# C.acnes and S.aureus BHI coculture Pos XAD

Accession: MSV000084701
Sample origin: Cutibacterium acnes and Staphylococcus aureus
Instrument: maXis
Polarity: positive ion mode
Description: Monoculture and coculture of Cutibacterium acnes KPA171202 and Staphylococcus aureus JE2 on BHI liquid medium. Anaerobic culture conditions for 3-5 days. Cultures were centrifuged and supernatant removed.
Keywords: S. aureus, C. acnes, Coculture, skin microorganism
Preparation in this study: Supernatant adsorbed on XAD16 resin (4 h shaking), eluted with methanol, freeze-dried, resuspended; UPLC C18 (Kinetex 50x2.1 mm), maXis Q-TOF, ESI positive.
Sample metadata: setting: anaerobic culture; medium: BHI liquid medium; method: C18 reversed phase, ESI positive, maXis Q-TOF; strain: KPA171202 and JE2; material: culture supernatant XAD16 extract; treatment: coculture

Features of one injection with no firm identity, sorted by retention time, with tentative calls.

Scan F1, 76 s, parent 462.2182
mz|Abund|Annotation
127.0846|14|
129.0653|16|C5H9N2O2+
129.0997|15|
130.0489|29|C5H8NO3+
147.0756|31|C5H11N2O3+
155.0809|19|C7H11N2O2+
159.1117|100|C7H15N2O2+
175.1174|13|C6H15N4O2+
185.0922|10|C8H13N2O3+
187.1082|40|C11H13N3+•
199.1065|12|C9H15N2O3+
203.1027|11|C8H15N2O4+
213.0846|13|
223.0694|14|C10H11N2O4+
240.0967|19|C10H14N3O4+
241.0812|64|C10H13N2O5+
258.1084|45|
259.1057|11|
ID: Likely formula C18H31N5O9 ([M+H]+, ion C18H32N5O9+). Confidence 0.81.

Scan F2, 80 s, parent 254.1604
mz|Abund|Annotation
98.0607|7|
110.0711|4|
125.0708|14|C6H9N2O+
166.1326|4|C9H16N3+
167.1168|37|C9H15N2O+
168.1208|5|
194.1279|23|C10H16N3O+
195.1117|100|C10H15N2O2+
196.1147|16|
254.1595|13|C11H20N5O2+ precursor
ID: Tentatively Verpacamide A, NC(N)=NCCCC1NC(=O)C2CCCN2C1=O or a related isomer (C11H19N5O2, [M+H]+). Confidence 0.58.
Chance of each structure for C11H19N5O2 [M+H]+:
  Verpacamide A, NC(N)=NCCCC1NC(=O)C2CCCN2C1=O 0.58
  something else 0.42

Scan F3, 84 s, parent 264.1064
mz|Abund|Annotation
100.0385|14|C4H6NO2+
110.0709|6|
126.0550|5|C6H8NO2+
130.0479|9|
136.0393|14|C7H6NO2+
148.0573|9|
157.0618|6|
166.0935|6|
168.0640|30|C8H10NO3+
169.0676|6|
185.0552|10|
186.0761|11|C8H12NO4+
203.0676|5|
204.0844|100|C8H14NO5+
205.0911|6|
210.0782|6|
222.0960|24|C8H16NO6+
246.0974|7|C10H16NO6+
ID: Likely formula C10H17NO7 ([M+H]+, ion C10H18NO7+). Confidence 0.78.

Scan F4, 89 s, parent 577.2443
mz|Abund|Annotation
133.0593|13|C4H9N2O3+
171.0779|11|C10H9N3+•
172.0763|8|
182.0456|7|
187.1102|19|C13H15O+
189.0886|29|C10H11N3O+•
201.1243|18|C12H15N3+•
205.0832|10|
217.0833|100|
218.0827|12|C15H10N2+•
227.0627|36|
229.1176|40|
244.0946|37|C14H14NO3+
262.1031|16|
270.1445|14|C12H20N3O4+
316.1508|38|
433.1690|13|
577.2496|7|C22H37N6O12+ precursor
ID: Likely formula C22H36N6O12 ([M+H]+, ion C22H37N6O12+). This scan alone may not settle the call. Confidence 0.86.

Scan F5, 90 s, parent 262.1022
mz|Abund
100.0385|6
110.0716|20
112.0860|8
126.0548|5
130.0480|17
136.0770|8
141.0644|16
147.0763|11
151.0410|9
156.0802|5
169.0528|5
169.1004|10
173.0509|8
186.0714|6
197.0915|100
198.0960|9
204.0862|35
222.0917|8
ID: Likely formula C9H15N3O6 ([M+H]+, ion C9H16N3O6+).

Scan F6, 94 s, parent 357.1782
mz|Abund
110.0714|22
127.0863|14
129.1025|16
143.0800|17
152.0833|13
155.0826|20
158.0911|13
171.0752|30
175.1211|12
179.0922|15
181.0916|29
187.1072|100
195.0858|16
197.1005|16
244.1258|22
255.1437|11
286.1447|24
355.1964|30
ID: Low-mass fragments fit 171.0752 C7H11N2O3+, 158.0911 C6H12N3O2+, 143.0800 C6H11N2O2+, 129.1025 C6H13N2O+, 127.0863 C6H11N2O+. No formula scored well. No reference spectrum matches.

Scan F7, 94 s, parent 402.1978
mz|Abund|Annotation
127.0861|48|C6H11N2O+
129.1013|23|C6H13N2O+
155.0802|100|C7H11N2O2+
159.0769|34|
171.1127|39|C8H15N2O2+
177.0862|31|C6H13N2O4+
187.1063|31|C8H15N2O3+
197.1032|24|C8H13N4O2+
199.1055|43|
201.1217|25|C9H17N2O3+
217.1186|23|C12H15N3O+•
226.1173|27|C10H16N3O3+
238.1183|25|C11H16N3O3+
244.1271|48|C10H18N3O4+
256.1321|46|C14H16N4O+•
274.1395|73|
313.1524|30|C16H19N5O2+•
313.1978|29|C15H27N3O4+•
ID: Ion formula probably C16H28N5O7+. Confidence 0.57.

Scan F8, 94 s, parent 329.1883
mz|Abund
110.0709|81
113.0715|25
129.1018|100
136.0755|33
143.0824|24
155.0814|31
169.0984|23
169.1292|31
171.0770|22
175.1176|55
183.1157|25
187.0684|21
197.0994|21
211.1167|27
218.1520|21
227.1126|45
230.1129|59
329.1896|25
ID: Low-mass fragments fit 136.0755 C8H10NO+, 129.1018 C6H13N2O+. Commonly read as 136.0755 (tyrosine immonium), though other structures fit. No formula scored well. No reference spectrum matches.

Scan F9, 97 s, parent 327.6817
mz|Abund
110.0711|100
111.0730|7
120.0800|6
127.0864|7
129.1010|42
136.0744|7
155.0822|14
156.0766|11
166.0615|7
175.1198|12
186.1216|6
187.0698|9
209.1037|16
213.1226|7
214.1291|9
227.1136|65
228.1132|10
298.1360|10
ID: Low-mass fragments fit 127.0864 C6H11N2O+, 120.0800 C8H10N+. No formula scored well. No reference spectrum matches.

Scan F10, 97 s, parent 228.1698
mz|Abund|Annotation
98.0954|10|C6H12N+
99.0917|24|C5H11N2+
110.0697|23|C5H8N3+
112.0762|17|
113.0327|27|
127.0878|53|
129.1005|15|
136.0778|8|
138.1277|35|C9H16N+
153.1028|9|
156.0858|14|
158.0906|9|C6H12N3O2+
175.1190|25|
183.1472|50|C10H19N2O+
185.1067|11|
211.1424|100|C11H19N2O2+
212.1450|15|
228.1669|7|C11H22N3O2+ precursor
ID: Ion formula probably C11H22N3O2+. The call may need more than this one scan. Confidence 0.84.

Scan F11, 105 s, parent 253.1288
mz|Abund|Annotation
98.0595|14|C5H8NO+
110.0708|31|C5H8N3+
124.1104|4|
125.0701|9|C6H9N2O+
127.0869|5|C6H11N2O+
129.1028|5|
152.1069|11|C9H14NO+
167.1170|21|C9H15N2O+
169.1324|50|C9H17N2O+
194.1280|4|
195.1120|100|C10H15N2O2+
196.1140|9|
197.1277|93|C10H17N2O2+
235.1176|4|
239.1484|5|
ID: Tentatively Pro-His, O=C(O)C(Cc1cnc[nH]1)NC(=O)C1CCCN1 or a related isomer (C11H16N4O3, [M+H]+). Confidence 0.51.
Chance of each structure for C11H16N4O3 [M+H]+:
  Pro-His, O=C(O)C(Cc1cnc[nH]1)NC(=O)C1CCCN1 0.39
  Histidylproline, NC(Cc1c[nH]cn1)C(=O)N1CCCC1C(=O)O 0.06
  something else 0.55

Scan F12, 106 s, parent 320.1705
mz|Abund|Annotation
98.0596|7|C5H8NO+
107.0495|6|C7H7O+
110.0699|4|
134.0586|4|
136.0747|9|C8H10NO+
146.0599|4|
155.0807|7|C7H11N2O2+
175.1187|3|
188.1061|5|C12H14NO+
216.1012|15|C13H14NO2+
233.1273|42|C13H17N2O2+
234.1303|6|
261.1223|100|C14H17N2O3+
262.1255|15|
303.1429|6|C15H19N4O3+
320.1709|21|C15H22N5O3+ precursor
ID: Tentatively N=C(N)NCCCC1NC(=O)C(Cc2ccc(O)cc2)NC1=O or a related isomer (C15H21N5O3, [M+H]+). Confidence 0.66.
Chance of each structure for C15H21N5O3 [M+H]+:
  N=C(N)NCCCC1NC(=O)C(Cc2ccc(O)cc2)NC1=O 0.66
  something else 0.34

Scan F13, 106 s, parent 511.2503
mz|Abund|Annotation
127.0856|100|C6H11N2O+
128.0886|7|
155.0803|89|C7H11N2O2+
156.0834|11|
171.0767|11|
187.1064|90|C8H15N2O3+
188.1095|7|
228.0985|8|
244.1282|25|C10H18N3O4+
250.1162|15|
268.1281|23|C12H18N3O4+
269.1325|7|
325.1490|25|C14H21N4O5+
357.1760|48|C15H25N4O6+
358.1746|10|C19H24N3O4+
454.2307|29|
455.2319|6|
511.2529|30|C22H35N6O8+ precursor
ID: Tentatively CC(NC(=O)C1CCCN1C(=O)CNC(=O)C1CC(O)CN1C(=O)C1CCCN1C(=O)CN)C(=O)O or a related isomer (C22H34N6O8, [M+H]+). Confidence 0.59.
Chance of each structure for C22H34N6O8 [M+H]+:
  CC(NC(=O)C1CCCN1C(=O)CNC(=O)C1CC(O)CN1C(=O)C1CCCN1C(=O)CN)C(=O)O 0.59
  something else 0.41

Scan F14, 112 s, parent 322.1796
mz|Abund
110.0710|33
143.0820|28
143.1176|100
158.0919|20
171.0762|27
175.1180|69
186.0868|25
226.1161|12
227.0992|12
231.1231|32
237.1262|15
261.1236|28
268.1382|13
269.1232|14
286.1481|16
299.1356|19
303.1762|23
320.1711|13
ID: Low-mass fragments fit 143.1176 C7H15N2O+. No formula scored well. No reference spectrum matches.

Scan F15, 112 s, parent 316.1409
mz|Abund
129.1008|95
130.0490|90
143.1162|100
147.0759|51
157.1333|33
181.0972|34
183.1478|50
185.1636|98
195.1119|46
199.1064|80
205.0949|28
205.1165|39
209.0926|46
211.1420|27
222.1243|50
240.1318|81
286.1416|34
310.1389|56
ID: Low-mass fragments fit 157.1333 C8H17N2O+, 130.0490 C5H8NO3+. Ranked ion formulas (unconfirmed): C13H23N3O4P+ (91% of fragment height). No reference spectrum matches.

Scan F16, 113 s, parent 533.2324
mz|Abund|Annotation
127.0886|2|
143.0817|3|
155.0796|3|
173.0925|2|C10H14NaO+
175.1158|2|
185.0960|2|C13H13O+
187.1087|4|C11H16NaO+
244.1276|3|C10H18N3O4+
308.1181|4|
319.1408|6|
347.1354|3|
365.1373|5|
379.1607|2|
444.1831|2|
461.2102|2|
462.1945|46|
463.2002|12|
533.2330|100|C22H34N6NaO8+ precursor
ID: Likely CC(NC(=O)C1CCCN1C(=O)CNC(=O)C1CC(O)CN1C(=O)C1CCCN1C(=O)CN)C(=O)O or a close isomer (C22H34N6O8, [M+Na]+). Confidence 0.72.
Chance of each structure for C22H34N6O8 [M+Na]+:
  CC(NC(=O)C1CCCN1C(=O)CNC(=O)C1CC(O)CN1C(=O)C1CCCN1C(=O)CN)C(=O)O 0.72
  something else 0.28

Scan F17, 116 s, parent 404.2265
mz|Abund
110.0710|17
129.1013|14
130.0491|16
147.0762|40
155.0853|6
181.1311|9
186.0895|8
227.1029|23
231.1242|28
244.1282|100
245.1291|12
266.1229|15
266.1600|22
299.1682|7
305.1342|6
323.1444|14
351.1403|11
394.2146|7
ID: Low-mass fragments fit 155.0853 C12H11+, 130.0491 C5H8NO3+. No formula scored well. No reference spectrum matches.

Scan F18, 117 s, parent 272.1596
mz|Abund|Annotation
110.0710|85|C5H8N3+
111.0736|10|
127.0858|92|C6H11N2O+
129.1004|10|
130.0490|10|C5H8NO3+
138.0630|10|
141.0634|9|
152.1424|14|C10H18N+
155.0860|21|
175.1163|11|
215.1391|100|C10H19N2O3+
216.1429|13|
231.1220|44|
232.1281|11|
249.0969|10|
249.1347|32|
260.1124|10|
266.1256|11|
ID: Likely formula C12H21N3O4 ([M+H]+, ion C12H22N3O4+). Confidence 0.87.
Chance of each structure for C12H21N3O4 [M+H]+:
  Gly-Pro-Val, CC(C)C(NC(=O)C1CCCN1C(=O)CN)C(=O)O 0.29
  something else 0.71

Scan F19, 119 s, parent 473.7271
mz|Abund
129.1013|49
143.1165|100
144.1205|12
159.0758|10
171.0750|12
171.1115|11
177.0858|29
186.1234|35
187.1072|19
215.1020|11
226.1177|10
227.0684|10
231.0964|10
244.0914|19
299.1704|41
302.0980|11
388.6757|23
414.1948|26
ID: Low-mass fragments fit 171.0750 C7H11N2O3+. No formula scored well. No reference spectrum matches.

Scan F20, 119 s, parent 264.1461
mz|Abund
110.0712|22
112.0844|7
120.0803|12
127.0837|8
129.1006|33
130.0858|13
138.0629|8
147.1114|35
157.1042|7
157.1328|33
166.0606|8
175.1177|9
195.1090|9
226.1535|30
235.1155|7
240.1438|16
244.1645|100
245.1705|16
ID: Low-mass fragments fit 147.1114 C6H15N2O2+, 130.0858 C6H12NO2+, 120.0803 C8H10N+. No formula scored well. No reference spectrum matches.

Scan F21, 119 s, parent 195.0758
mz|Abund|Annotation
100.0776|8|
107.0506|22|
110.0709|30|
112.0840|7|
117.0557|12|C8H7N+•
120.0822|22|
125.0703|100|C6H9N2O+
126.0734|9|
130.0641|16|
132.0789|7|
135.0424|15|C8H7O2+
135.0909|8|
136.0771|9|
138.0540|8|C7H8NO2+
141.0647|10|C6H9N2O2+
152.1038|9|
154.0732|13|C7H10N2O2+•
170.0585|12|
ID: Likely formula C9H10N2O3 ([M+H]+, ion C9H11N2O3+). Confidence 0.81.

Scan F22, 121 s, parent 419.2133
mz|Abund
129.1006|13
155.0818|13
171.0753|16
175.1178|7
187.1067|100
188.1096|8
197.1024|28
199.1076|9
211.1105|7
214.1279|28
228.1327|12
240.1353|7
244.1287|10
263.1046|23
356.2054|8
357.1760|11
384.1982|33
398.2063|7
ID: Low-mass fragments fit 171.0753 C7H11N2O3+. No formula scored well. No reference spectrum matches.

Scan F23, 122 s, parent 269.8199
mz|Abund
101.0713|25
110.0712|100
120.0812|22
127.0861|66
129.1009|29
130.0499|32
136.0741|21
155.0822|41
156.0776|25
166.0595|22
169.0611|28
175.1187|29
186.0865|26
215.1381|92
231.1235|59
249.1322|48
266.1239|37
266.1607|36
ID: No formula scored well. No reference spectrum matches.

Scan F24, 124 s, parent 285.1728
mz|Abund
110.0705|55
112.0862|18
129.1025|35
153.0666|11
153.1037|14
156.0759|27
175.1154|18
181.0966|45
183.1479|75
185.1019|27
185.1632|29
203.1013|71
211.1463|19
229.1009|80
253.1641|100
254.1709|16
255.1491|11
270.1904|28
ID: Low-mass fragments fit 129.1025 C6H13N2O+. No formula scored well. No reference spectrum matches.

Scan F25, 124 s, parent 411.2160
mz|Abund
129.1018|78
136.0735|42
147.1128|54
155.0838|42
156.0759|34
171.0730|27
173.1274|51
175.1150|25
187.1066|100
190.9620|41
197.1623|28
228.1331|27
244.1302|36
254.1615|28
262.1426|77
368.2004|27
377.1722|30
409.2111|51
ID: Low-mass fragments fit 129.1018 C6H13N2O+. No formula scored well. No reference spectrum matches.
